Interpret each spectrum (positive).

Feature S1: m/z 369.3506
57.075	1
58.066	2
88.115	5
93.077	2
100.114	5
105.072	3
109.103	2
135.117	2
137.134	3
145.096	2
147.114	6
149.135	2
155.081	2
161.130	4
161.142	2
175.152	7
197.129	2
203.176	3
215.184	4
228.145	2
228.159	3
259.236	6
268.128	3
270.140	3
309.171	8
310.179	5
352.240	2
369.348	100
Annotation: Small ions: 135.117 C10H15+. It comes off at 8.5 min.

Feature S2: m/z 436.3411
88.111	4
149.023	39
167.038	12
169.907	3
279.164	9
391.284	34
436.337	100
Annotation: Neutral losses: C2H7N to 391.284. Small ions: 88.111 C5H14N+. It comes off at 8.5 min.

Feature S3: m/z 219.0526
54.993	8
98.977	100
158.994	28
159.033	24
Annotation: Reads as metal adduct ion. Estimated probability 0.60. It comes off at 8.6 min.

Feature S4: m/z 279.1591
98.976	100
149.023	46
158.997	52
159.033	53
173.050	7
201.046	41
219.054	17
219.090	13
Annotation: Best ion formula, uncertain: C16H23O4+. Possibly formed in the source. Much of the strong signal is not assigned to this ion. It comes off at 8.6 min.

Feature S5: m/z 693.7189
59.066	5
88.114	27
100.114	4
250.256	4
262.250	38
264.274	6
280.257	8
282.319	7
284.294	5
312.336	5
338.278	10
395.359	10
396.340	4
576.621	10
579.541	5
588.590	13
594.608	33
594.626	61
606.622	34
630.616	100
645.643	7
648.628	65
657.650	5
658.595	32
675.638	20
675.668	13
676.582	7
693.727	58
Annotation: Reads as inorganic or metal-containing ion. Estimated probability 0.80. It comes off at 8.6 min.

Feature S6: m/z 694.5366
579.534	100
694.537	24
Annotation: The ion is C37H77NO8P+. It comes off at 8.6 min.

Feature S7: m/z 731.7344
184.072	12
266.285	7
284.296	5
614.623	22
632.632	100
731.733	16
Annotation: Candidate ion formulas, none certain: C48H95N2O2+ (score 0.20, explains 66%). It comes off at 8.6 min.

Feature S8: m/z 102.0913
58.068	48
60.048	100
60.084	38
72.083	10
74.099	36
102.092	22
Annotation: Best ion formula, uncertain: C5H12NO+. It comes off at 8.6 min.

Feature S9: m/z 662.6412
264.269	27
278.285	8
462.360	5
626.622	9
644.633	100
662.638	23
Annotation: Tentatively the lipid Cer 43:2;O2 (C43H83NO3, [M+H]+). Estimated probability 0.57. It comes off at 8.6 min.
Fragment ions: m/z 264.269 C18H34N+; m/z 278.285 C19H36N+; m/z 626.622 C43H80NO+ (2 H2O lost); m/z 644.633 C43H82NO2+ (H2O lost); m/z 662.638 C43H84NO3+ precursor

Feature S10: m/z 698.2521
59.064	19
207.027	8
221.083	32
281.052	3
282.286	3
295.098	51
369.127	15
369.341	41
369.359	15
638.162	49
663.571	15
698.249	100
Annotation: Reads as siloxane background ion. A better scan would help confirm this. Estimated probability 0.93. It comes off at 8.6 min.

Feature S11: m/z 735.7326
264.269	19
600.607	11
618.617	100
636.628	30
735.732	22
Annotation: Tentatively the lipid Cer 47:2;O2 (C47H91NO3, [M+NH4]+). Estimated probability 0.69. It comes off at 8.6 min.
Fragment ions: m/z 264.269 C18H34N+; m/z 618.617 C41H80NO2+; m/z 636.628 C41H82NO3+ (C6H13N lost); m/z 735.732 C47H95N2O3+ precursor

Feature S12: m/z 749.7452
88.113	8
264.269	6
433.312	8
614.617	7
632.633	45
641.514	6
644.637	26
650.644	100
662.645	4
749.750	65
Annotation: Probably Cer 48:2;O2, C48H93NO3, as [M+NH4]+. A better scan would help confirm this. Estimated probability 0.73. It comes off at 8.6 min.
Fragment ions: m/z 88.113 C5H14N+; m/z 264.269 C18H34N+; m/z 632.633 C42H82NO2+; m/z 650.644 C42H84NO3+ (C6H13N lost); m/z 662.645 C43H84NO3+ (C5H13N lost); m/z 749.750 C48H97N2O3+ precursor

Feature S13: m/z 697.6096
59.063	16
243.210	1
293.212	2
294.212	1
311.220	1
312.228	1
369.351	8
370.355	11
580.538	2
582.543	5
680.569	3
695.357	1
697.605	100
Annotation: Reads as inorganic or metal-containing ion. A better scan would help confirm this. Estimated probability 0.78. It comes off at 8.7 min.

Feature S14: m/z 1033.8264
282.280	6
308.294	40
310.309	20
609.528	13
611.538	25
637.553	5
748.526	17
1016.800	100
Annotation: Best ion formula, uncertain: C61H114N2O8P+. Estimated probability 0.65. It comes off at 8.7 min.
Fragment ions: m/z 282.280 C18H36NO+; m/z 308.294 C20H38NO+; m/z 310.309 C20H40NO+; m/z 748.526 C43H75NO7P+; m/z 1016.800 C61H111NO8P+ (NH3 lost)
Structure candidates for C61H110NO8P [M+NH4]+, most likely first: CCC=CCC=CCC=CCC=CCC=CCCCCCCCCCCCCCCCCCCCCCC(=O)OCC(O)COP(=O)(O)OCCNC(=O)CCCCCCCCCC=CCCCCCC (0.14); CCCCC=CCCCCCCCCCCCCOCC(COP(=O)(O)OCCNC(=O)CCCCCCCCCC=CCCCCCC)OC(=O)CCCC=CCC=CCC=CCC=CCCCCC (0.12); none of these (0.74)

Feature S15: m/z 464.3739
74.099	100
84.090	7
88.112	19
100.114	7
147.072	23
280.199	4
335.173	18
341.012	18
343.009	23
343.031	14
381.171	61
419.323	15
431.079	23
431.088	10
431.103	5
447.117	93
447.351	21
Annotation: Neutral losses: NH3 to 447.351. Small ions: 88.112 C5H14N+. It comes off at 8.7 min.

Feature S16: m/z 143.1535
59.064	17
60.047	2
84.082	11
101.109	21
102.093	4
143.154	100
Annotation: Best ion formula, uncertain: C8H19N2+. This spectrum alone may not be enough to confirm it. It comes off at 8.8 min.

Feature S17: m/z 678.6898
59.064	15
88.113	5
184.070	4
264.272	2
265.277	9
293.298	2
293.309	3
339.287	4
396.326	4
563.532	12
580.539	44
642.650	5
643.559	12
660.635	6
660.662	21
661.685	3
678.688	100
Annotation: Reads as inorganic or metal-containing ion. Estimated probability 0.80. It comes off at 8.8 min.

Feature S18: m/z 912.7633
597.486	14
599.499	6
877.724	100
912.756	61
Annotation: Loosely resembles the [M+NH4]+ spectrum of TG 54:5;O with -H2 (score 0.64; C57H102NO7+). It comes off at 8.8 min.

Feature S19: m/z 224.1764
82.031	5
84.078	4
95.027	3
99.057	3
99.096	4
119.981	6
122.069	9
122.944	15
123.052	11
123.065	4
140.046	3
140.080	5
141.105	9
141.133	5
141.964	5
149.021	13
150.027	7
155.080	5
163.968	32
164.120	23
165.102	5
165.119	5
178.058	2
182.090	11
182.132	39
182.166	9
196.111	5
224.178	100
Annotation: Neutral losses: C2H2O to 182.166, C3H9N to 165.102. It comes off at 8.8 min.

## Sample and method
Sample origin: Homo sapiens
Study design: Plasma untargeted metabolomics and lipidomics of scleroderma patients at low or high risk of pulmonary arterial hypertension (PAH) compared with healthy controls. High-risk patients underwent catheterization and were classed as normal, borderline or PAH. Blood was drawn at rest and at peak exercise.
Run details: material: plasma; treatment: rest; method: reversed-phase LC-MS, positive mode, QTOF; clinical group: healthy control
Dataset: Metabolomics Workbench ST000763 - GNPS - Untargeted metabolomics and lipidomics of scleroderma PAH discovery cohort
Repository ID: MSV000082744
